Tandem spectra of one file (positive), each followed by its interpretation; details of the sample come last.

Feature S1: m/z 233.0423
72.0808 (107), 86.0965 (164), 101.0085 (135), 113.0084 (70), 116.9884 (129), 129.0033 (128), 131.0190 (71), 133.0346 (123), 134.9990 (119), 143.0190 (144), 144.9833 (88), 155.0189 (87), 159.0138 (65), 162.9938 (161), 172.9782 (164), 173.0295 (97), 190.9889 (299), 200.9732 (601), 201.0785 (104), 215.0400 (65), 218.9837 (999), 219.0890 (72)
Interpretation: Fragments with one fitting formula: 72.0808 C4H10N+. No confident formula. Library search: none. Observed at 17 s.

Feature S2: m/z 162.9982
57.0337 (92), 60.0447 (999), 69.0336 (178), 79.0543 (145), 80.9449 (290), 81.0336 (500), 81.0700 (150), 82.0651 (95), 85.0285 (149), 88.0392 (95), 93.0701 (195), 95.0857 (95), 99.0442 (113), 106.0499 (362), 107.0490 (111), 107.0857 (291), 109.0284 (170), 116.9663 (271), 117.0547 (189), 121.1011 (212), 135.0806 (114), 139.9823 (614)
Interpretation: Likely inorganic or metal-containing ion. A better scan would help confirm this. Observed at 14 s.

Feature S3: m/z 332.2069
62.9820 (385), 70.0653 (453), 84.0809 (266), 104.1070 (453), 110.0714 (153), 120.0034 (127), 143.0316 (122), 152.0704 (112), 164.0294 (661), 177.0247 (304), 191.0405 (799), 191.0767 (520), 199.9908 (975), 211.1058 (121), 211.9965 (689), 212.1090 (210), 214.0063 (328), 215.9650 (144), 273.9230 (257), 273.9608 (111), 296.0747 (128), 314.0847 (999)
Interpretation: Best ion formula, uncertain: C16H30NO6+. The call may need more than this one scan. Much of the strong signal is not assigned to this ion. Observed at 14 s.

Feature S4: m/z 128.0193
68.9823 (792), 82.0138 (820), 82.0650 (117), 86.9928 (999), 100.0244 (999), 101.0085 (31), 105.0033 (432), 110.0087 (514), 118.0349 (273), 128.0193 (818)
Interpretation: Probably not a sample metabolite as such: magnesium adduct ion, MgC3H6NO3+. Observed at 17 s.

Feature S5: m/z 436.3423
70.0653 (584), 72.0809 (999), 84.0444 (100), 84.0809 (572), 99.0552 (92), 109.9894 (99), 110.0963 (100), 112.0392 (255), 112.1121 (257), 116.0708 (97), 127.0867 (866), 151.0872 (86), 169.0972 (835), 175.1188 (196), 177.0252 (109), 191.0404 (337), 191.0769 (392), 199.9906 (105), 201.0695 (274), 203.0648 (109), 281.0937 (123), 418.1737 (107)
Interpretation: Ion formula C26H46NO4+; adduct and structure open. A better scan would help confirm this. Observed at 14 s.

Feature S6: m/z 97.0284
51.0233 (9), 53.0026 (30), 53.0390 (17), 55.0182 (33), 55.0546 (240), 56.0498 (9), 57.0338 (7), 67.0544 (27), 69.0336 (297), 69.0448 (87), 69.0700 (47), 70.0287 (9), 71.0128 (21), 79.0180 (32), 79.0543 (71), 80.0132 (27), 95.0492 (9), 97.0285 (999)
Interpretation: Ion formula C5H5O2+; adduct and structure open. Possibly formed in the source. Observed at 11 s.

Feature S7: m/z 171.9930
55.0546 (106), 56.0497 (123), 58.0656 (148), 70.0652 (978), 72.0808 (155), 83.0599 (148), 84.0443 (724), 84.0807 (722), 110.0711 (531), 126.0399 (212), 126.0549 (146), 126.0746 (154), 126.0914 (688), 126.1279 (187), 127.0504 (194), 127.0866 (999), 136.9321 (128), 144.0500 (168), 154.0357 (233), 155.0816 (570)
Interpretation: Probably not a sample metabolite as such: iron adduct ion, FeC4H8N2O2+. A better scan would help confirm this. Observed at 14 s.

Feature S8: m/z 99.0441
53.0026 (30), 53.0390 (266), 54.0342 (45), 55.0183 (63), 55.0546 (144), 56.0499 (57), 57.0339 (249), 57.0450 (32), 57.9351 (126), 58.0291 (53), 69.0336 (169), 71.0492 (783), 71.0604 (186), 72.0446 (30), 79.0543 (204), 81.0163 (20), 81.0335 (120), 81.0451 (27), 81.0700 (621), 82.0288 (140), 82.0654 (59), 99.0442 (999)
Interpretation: Likely formula C5H6O2 ([M+H]+, ion C5H7O2+). Observed at 11 s.
Peak formulas, by exact mass: 53.0390 C4H5+ (loss of CH2O2); 55.0183 C3H3O+ (loss of C2H4O); 55.0546 C4H7+ (loss of CO2); 57.0339 C3H5O+ (loss of C2H2O); 69.0336 C4H5O+ (loss of CH2O); 71.0492 C4H7O+ (loss of CO); 81.0335 C5H5O+ (loss of H2O); 99.0442 precursor
Ranked candidates for C5H6O2 [M+H]+: 3,3-dimethylcyclopropane-1,2-dione, CC1(C)C(=O)C1=O, p=8%; 1-(3-methyloxiren-2-yl)ethanone, CC(=O)C1=C(C)O1, p=4%; CC1C=CC(=O)O1, p=4%; none of these, p=84%

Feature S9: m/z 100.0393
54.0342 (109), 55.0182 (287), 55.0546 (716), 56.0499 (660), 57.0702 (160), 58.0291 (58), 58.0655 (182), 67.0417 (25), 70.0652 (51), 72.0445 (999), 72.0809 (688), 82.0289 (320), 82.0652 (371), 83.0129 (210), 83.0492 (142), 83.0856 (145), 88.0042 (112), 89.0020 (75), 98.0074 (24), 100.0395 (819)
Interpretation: Likely formula C4H5NO2 ([M+H]+, ion C4H6NO2+). Observed at 13 s.
Peak formulas, by exact mass: 54.0342 C3H4N+ (loss of CH2O2); 55.0182 C3H3O+ (loss of CH3NO); 56.0499 C3H6N+ (loss of CO2); 58.0291 C2H4NO+ (loss of C2H2O); 72.0445 C3H6NO+ (loss of CO); 82.0289 C4H4NO+ (loss of H2O); 83.0129 C4H3O2+ (loss of NH3); 100.0395 precursor
Ranked candidates for C4H5NO2 [M+H]+: 5-iminooxolan-2-one, N=C1CCC(=O)O1, p=38%; Succinimide, O=C1CCC(=O)N1, p=17%; tetramic acid, O=C1CC(O)=CN1, p=5%; none of these, p=40%

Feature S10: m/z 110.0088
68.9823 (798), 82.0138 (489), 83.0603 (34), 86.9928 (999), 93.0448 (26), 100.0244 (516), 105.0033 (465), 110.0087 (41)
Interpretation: Probably not a sample metabolite as such: magnesium adduct ion, MgC3H4NO2+. Observed at 17 s.

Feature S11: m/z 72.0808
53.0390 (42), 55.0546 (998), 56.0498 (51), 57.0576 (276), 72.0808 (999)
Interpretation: Ion formula C4H10N+; adduct and structure open. Observed at 16 s.
Peak formulas, by exact mass: 55.0546 C4H7+ (loss of NH3); 56.0498 C3H6N+ (loss of CH4); 72.0808 precursor

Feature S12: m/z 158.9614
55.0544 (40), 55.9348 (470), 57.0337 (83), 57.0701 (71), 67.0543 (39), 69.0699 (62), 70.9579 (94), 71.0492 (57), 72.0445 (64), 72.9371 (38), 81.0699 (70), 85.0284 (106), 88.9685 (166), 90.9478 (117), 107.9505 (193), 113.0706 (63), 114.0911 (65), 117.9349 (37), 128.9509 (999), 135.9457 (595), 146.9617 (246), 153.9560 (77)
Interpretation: Likely inorganic or metal-containing ion. Observed at 14 s.

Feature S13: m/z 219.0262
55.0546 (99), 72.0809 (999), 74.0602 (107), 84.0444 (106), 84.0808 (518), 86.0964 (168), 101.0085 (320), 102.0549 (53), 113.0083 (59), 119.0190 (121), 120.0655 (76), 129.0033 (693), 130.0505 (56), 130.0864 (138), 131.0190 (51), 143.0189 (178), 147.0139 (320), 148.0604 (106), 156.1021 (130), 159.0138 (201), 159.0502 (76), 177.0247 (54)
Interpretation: Fragments with one fitting formula: 102.0549 C4H8NO2+, 84.0444 C4H6NO+, 74.0602 C3H8NO+. No confident formula. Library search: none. Observed at 15 s.

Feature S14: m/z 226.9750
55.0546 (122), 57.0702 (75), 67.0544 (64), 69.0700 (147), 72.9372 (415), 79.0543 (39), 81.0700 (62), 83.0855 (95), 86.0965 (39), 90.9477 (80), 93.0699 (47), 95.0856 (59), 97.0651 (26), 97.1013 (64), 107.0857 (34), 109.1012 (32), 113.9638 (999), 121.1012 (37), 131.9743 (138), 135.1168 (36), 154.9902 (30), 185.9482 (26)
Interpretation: Probably not a sample metabolite as such: iron adduct ion, FeC6H7N2O4+. Observed at 11 s.

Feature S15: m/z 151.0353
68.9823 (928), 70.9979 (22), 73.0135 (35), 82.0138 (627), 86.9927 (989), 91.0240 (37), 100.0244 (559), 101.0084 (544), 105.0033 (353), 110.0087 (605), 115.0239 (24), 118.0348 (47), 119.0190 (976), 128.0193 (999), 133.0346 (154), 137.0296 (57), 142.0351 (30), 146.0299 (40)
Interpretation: Probably not a sample metabolite as such: magnesium adduct ion, MgC5H7N2O2+. Observed at 17 s.

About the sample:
Organism or sample type: Mus musculus
Acquired on: Q Exactive
This injection: material: colon contents; method: reverse phase C8, positive ESI, Q Exactive Plus, ddMS2; time: 89 days post infection; treatment: uninfected control
Data set: Mice GIMap Large-Intestine Positive
Repository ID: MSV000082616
